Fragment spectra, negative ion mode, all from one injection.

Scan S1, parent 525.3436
- 59.014 ; intensité 100 <C2H3O2->
- 525.344 ; intensité 17 <precursor>
- 181.088 ; intensité 5 <C10H13O3->
Call: Best ion formula, uncertain: C29H49O8-. Confidence 0.89. CE 27.5.

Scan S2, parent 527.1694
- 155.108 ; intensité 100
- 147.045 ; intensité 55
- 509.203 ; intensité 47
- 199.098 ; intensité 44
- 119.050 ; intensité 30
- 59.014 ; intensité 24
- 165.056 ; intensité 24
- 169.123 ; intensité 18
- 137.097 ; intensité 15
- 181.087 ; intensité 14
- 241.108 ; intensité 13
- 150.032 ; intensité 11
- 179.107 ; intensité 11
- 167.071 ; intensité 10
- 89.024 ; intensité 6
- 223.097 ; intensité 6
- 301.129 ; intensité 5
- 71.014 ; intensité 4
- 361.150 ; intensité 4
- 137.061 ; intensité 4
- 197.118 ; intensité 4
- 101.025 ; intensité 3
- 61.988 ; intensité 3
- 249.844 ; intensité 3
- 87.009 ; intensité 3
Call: Small ions: 169.123 C10H17O2-, 155.108 C9H15O2-, 137.097 C9H13O-, 119.050 C8H7O-, 89.024 C3H5O3-, 59.014 C2H3O2-. Formula: undetermined. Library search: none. CE 27.5.

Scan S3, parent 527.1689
- 59.014 ; intensité 100 <C2H3O2->
- 365.194 ; intensité 22
- 125.061 ; intensité 21 <C7H9O2->
- 467.230 ; intensité 19
- 527.166 ; intensité 19 <precursor>
- 201.113 ; intensité 18 <C10H17O4->
- 195.103 ; intensité 9 <C11H15O3->
- 481.314 ; intensité 9
- 491.197 ; intensité 8
- 329.105 ; intensité 7
- 71.014 ; intensité 7 <C3H3O2->
- 407.210 ; intensité 7
- 165.092 ; intensité 6 <C10H13O2->
- 73.030 ; intensité 6 <C3H5O2->
- 167.035 ; intensité 5 <C8H7O4->
- 139.112 ; intensité 5 <C9H15O->
- 123.045 ; intensité 5 <C7H7O2->
- 270.205 ; intensité 5
- 315.730 ; intensité 4
- 506.430 ; intensité 4
Call: Best ion formula, uncertain: C25H32ClO10-. Confidence 0.51. CE 27.5.

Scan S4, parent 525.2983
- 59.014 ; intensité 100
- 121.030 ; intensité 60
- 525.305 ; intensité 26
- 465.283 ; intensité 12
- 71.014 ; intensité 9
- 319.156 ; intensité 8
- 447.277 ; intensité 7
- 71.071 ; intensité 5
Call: Small ions: 71.014 C3H3O2-, 59.014 C2H3O2-. Formula: undetermined. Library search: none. CE 27.5.

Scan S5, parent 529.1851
- 529.185 ; intensité 100 <precursor>
- 221.155 ; intensité 50 <C14H21O2->
- 265.145 ; intensité 28 <C15H21O4->
- 493.204 ; intensité 23
- 59.014 ; intensité 23 <C2H3O2->
- 361.164 ; intensité 18
- 125.024 ; intensité 15 <C6H5O3->
- 428.961 ; intensité 13
- 140.989 ; intensité 11
- 233.743 ; intensité 11
- 58.044 ; intensité 11
Call: Best ion formula, uncertain: C25H34ClO10-. Confidence 0.56. CE 27.5.

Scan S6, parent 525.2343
- 59.014 ; intensité 100 <C2H3O2->
- 525.234 ; intensité 24 <precursor>
- 167.035 ; intensité 19 <C8H7O4->
- 465.213 ; intensité 14 <C24H33O9- (loss of C2H4O2)>
- 349.202 ; intensité 14 <C20H29O5- (loss of C6H8O6)>
- 179.071 ; intensité 12 <C10H11O3->
- 197.082 ; intensité 7 <C10H13O4->
- 149.061 ; intensité 6 <C9H9O2->
- 313.071 ; intensité 6
- 151.077 ; intensité 5 <C9H11O2->
- 287.128 ; intensité 5 <C17H19O4->
- 123.045 ; intensité 4
- 426.459 ; intensité 3
- 135.045 ; intensité 3
- 127.011 ; intensité 3
- 204.828 ; intensité 3
- 215.104 ; intensité 3
- 301.052 ; intensité 3
Call: Best ion formula, uncertain: C26H37O11-. Confidence 0.86. CE 27.5.

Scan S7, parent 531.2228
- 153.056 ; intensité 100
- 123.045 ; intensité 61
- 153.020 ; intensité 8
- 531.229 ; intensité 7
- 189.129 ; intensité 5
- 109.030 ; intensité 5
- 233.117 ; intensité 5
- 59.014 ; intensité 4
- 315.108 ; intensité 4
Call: Small ions: 153.056 C8H9O3-, 123.045 C7H7O2-. Formula: undetermined. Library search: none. CE 27.5.

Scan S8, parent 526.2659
- 61.988 ; intensité 100
- 59.014 ; intensité 8 <C2H3O2->
- 121.029 ; intensité 4
Call: Best ion formula, uncertain: C26H40NO10-. Confidence 0.52. CE 27.5.

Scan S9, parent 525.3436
- 59.014 ; intensité 100 <C2H3O2->
- 525.346 ; intensité 21 <precursor>
- 465.319 ; intensité 3
- 163.040 ; intensité 3
Call: Best ion formula, uncertain: C29H49O8-. Confidence 0.89. CE 27.5.

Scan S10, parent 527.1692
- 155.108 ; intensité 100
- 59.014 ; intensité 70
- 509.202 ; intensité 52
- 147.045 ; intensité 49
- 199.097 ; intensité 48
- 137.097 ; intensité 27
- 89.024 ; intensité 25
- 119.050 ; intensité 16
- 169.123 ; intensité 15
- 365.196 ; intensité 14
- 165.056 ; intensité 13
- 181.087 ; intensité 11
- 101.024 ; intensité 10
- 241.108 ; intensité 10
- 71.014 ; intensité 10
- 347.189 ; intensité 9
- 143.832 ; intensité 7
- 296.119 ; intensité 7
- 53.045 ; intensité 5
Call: Small ions: 169.123 C10H17O2-, 155.108 C9H15O2-, 137.097 C9H13O-, 101.024 C4H5O3-, 89.024 C3H5O3-, 71.014 C3H3O2-, 59.014 C2H3O2-. Often a marker: 89.024 (lactate); isomers are possible. Formula: undetermined. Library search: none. CE 27.5.

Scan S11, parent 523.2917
- 523.289 ; intensité 100 <precursor>
- 419.281 ; intensité 79 <C25H39O5- (loss of C3H4O4)>
- 97.066 ; intensité 43 <C6H9O->
- 173.118 ; intensité 42 <C9H17O3->
- 227.144 ; intensité 36 <C16H19O->
- 463.271 ; intensité 16 <C26H39O7- (loss of C2H4O2)>
- 245.155 ; intensité 12 <C16H21O2->
- 401.268 ; intensité 10
- 129.092 ; intensité 7 <C7H13O2->
- 96.960 ; intensité 2
Call: Best ion formula, uncertain: C28H43O9-. Confidence 0.81. CE 27.5.

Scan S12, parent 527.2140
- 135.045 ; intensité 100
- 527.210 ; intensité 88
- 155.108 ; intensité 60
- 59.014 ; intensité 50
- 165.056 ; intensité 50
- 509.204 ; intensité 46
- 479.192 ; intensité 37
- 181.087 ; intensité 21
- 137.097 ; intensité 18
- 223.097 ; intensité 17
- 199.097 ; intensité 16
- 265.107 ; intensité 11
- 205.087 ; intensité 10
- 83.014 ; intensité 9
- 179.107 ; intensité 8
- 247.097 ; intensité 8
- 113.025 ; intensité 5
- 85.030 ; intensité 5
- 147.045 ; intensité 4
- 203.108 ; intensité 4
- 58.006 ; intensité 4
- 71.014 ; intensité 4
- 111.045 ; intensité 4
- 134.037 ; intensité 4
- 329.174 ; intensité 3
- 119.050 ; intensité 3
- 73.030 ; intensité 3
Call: Precursor loses H2O to 509.204. Small ions: 155.108 C9H15O2-, 137.097 C9H13O-, 83.014 C4H3O2-, 59.014 C2H3O2-. Formula: undetermined. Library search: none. CE 27.5.

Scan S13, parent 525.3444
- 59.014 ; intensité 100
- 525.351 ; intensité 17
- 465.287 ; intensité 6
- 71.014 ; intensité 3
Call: Candidate ion formulas, none certain: C29H49O8- (94% of fragment height); C30H45N4O4- (100% of fragment height). If C29H49O8-: assigned ions: 465.287 C26H41O7-, 59.014 C2H3O2-. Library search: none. CE 27.5.

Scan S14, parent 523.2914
- 59.014 ; intensité 100 <C2H3O2->
- 463.270 ; intensité 37 <C26H39O7- (loss of C2H4O2)>
- 523.289 ; intensité 21 <precursor>
- 71.014 ; intensité 12 <C3H3O2->
- 101.024 ; intensité 9 <C4H5O3->
- 113.025 ; intensité 8 <C5H5O3->
- 85.029 ; intensité 7 <C4H5O2->
- 161.046 ; intensité 5 <C6H9O5->
- 89.025 ; intensité 5 <C3H5O3->
Call: Best ion formula, uncertain: C28H43O9-. Confidence 0.66. CE 27.5.

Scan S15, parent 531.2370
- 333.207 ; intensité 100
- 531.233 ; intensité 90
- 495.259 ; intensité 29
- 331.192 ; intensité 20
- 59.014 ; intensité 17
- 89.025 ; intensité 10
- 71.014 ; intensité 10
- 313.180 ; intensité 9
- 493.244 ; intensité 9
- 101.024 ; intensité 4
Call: Small ions: 89.025 C3H5O3-, 71.014 C3H3O2-, 59.014 C2H3O2-. Formula: undetermined. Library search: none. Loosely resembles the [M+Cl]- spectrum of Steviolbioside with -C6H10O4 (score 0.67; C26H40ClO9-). CE 27.5.

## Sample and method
Species named by the depositors: Taxus wallichiana var. chinensis
Acquired on: Q Exactive
Data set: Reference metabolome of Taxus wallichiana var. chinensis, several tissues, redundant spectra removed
